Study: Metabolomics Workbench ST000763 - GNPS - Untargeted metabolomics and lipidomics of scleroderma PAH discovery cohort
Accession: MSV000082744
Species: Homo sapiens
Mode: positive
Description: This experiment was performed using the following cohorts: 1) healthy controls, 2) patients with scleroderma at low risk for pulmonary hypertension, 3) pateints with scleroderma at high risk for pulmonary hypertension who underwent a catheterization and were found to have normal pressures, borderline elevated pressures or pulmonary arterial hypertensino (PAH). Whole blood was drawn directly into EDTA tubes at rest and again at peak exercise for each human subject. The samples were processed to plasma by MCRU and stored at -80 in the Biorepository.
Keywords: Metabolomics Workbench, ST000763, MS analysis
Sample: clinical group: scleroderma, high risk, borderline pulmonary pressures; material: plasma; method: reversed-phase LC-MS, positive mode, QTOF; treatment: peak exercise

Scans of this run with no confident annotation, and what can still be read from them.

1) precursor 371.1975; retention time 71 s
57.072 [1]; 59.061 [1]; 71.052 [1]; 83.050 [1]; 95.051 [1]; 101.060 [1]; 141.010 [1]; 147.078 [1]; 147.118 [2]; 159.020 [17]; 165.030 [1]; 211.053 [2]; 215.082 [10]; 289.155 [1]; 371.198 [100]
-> Likely metal adduct ion.

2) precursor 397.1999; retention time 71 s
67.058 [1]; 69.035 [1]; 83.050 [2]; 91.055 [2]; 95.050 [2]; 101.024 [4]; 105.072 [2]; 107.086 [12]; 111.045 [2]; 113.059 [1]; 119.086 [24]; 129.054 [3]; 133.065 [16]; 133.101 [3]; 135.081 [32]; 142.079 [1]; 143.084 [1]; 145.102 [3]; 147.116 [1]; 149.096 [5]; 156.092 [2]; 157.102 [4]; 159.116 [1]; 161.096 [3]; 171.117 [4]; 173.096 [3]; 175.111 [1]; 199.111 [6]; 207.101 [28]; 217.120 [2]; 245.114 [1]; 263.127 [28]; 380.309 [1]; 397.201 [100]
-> Tentative composition C24H29O5+.
Chance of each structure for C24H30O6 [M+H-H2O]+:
- Dimethyldibenzylidene sorbitol, Cc1ccc(C2OC3COC(c4ccc(C)c(C)c4)OC3C(C(O)CO)O2)cc1C (0.10)
- Cc1cc(C)cc(C2OC3COC(c4cc(C)cc(C)c4)OC3C(C(O)CO)O2)c1 (0.03)
- something else (0.87)

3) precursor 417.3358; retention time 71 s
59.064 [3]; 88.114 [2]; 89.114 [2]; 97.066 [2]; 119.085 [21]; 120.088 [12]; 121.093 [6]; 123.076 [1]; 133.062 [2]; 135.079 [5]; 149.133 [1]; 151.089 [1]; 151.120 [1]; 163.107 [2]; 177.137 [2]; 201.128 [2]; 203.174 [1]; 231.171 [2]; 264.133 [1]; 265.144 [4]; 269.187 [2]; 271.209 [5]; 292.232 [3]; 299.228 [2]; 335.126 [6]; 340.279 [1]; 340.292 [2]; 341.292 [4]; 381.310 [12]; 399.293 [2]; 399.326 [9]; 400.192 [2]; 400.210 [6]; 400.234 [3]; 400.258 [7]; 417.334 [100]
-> Precursor loses H2O to 399.326. Likely formula C27H44O3 ([M+H]+, ion C27H45O3+).

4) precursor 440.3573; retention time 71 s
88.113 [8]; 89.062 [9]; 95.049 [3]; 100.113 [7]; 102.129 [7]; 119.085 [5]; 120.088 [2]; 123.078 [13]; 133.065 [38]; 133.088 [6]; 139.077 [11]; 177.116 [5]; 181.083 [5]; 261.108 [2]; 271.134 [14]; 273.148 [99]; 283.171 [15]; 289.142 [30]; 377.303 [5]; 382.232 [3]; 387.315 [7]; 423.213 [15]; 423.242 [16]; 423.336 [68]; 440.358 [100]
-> The ion is C22H50NO7+. This scan alone may not settle the call.

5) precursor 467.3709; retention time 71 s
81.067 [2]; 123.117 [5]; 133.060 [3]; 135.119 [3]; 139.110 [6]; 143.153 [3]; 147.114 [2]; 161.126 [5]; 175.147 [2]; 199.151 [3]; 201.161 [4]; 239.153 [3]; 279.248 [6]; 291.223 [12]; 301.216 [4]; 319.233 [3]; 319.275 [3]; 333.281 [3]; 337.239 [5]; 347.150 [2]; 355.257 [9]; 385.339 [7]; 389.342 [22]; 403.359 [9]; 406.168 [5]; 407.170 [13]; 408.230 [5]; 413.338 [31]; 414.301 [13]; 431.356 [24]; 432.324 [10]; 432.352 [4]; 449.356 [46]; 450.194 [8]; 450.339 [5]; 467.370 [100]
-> Tentative composition C28H51O5+. This scan alone may not settle the call.

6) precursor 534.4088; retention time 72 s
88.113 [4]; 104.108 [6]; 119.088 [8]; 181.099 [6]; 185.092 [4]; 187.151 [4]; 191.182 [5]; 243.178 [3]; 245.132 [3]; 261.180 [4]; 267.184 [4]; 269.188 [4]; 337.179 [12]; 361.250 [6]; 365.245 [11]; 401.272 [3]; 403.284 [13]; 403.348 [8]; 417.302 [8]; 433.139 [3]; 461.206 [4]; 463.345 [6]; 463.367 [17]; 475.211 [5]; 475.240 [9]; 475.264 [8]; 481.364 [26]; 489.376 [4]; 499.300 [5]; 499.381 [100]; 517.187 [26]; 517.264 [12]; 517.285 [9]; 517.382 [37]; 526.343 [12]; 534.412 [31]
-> Precursor loses NH3 to 517.382. Fragments with one fitting formula: 104.108 C5H14NO+.

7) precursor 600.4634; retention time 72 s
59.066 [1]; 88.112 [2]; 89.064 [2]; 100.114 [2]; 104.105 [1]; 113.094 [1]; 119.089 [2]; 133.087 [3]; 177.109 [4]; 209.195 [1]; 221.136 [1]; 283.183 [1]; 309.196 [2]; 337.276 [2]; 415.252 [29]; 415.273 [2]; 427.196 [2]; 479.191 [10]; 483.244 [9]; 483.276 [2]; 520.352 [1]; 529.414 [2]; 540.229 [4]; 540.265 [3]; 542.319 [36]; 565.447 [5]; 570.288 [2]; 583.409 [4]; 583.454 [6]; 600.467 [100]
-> Tentative composition C30H66NO10+. This scan alone may not settle the call.

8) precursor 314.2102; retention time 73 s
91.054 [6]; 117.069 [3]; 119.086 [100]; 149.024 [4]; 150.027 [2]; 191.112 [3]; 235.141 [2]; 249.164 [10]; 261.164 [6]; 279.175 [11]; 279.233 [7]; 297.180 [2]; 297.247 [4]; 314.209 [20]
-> Precursor loses H2O + NH3 to 279.175. Fragments: 279.175 C20H23O+, 119.086 C9H11+. Likely formula C20H24O2 ([M+NH4]+, ion C20H28NO2+).

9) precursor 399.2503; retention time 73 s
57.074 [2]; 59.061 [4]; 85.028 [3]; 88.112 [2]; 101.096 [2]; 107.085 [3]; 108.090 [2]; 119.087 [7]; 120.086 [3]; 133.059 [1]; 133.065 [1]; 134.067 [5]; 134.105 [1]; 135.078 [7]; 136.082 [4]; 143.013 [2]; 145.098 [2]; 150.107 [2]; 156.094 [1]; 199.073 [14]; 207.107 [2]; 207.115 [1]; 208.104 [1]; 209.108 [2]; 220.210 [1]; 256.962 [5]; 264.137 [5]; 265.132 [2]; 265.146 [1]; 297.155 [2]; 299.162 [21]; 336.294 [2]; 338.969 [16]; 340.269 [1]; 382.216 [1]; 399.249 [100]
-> Fragments: 299.162 C12H28O6P+, 199.073 C6H16O5P+. [M+H]+ of C18H39O7P; a weak lead is Tri(butoxyethyl)phosphate, CCCCOCCOP(=O)(OCCOCCCC)OCCOCCCC or something close to it.

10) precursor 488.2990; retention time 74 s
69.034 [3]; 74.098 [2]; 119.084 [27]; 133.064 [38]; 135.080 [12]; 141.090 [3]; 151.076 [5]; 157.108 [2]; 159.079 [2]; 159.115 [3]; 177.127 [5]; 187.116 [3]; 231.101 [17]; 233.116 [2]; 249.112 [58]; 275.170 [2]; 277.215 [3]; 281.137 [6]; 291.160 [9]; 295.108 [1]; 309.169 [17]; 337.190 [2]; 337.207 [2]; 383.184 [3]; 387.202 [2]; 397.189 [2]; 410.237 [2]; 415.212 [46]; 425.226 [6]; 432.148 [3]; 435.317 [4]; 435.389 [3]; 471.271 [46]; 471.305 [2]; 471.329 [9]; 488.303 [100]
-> Tentative composition C28H42NO6+.

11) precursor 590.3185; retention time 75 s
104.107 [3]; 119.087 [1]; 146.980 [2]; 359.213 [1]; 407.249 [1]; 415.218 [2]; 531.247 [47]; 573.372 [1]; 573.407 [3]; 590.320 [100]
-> Precursor loses C3H9N to 531.247. Likely the lipid LPC 22:6 (C30H50NO7P, [M+Na]+).

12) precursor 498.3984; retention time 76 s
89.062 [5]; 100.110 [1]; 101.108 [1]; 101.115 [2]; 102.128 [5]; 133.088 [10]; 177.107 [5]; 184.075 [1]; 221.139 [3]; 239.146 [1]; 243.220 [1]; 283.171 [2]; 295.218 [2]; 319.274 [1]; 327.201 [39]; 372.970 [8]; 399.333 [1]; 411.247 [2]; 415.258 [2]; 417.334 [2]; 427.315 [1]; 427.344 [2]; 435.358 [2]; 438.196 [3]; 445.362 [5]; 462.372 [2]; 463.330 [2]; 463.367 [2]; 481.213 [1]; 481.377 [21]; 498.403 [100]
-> Tentative composition C25H56NO8+. This scan alone may not settle the call.

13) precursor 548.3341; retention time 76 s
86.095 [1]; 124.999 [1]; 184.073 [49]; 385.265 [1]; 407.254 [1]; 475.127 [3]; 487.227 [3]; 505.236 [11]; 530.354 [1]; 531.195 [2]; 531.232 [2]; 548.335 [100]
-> Tentative composition C27H51NO8P+.

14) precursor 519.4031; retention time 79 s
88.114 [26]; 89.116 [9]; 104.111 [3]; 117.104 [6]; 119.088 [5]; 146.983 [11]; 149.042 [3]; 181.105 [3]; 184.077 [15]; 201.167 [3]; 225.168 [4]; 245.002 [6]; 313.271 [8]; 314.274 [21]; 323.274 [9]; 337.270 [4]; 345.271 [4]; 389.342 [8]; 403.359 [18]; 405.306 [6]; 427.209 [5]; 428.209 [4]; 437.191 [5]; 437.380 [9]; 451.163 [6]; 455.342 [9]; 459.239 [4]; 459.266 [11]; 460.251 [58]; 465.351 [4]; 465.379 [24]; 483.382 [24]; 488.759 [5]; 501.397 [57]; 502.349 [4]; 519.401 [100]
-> Precursor loses 2 H2O to 483.382. Tentative composition C32H55O5+.

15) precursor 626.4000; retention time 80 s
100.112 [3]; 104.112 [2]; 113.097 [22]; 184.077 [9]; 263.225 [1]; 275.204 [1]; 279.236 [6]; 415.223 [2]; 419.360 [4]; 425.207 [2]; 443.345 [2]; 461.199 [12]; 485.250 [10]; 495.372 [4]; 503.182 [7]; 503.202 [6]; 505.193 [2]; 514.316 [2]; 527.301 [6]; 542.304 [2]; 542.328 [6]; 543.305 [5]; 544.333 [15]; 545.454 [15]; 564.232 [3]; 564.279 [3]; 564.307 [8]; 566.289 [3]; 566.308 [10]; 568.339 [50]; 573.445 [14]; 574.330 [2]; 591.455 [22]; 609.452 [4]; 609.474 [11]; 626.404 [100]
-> Fragments with one fitting formula: 113.097 C7H13O+, 100.112 C6H14N+.

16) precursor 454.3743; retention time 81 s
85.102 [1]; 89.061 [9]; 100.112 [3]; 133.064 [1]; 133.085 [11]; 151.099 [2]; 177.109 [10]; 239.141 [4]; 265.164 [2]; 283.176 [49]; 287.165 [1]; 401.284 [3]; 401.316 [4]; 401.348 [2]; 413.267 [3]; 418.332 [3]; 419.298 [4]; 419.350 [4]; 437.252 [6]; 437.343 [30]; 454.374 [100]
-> Tentative composition C23H52NO7+. This scan alone may not settle the call.
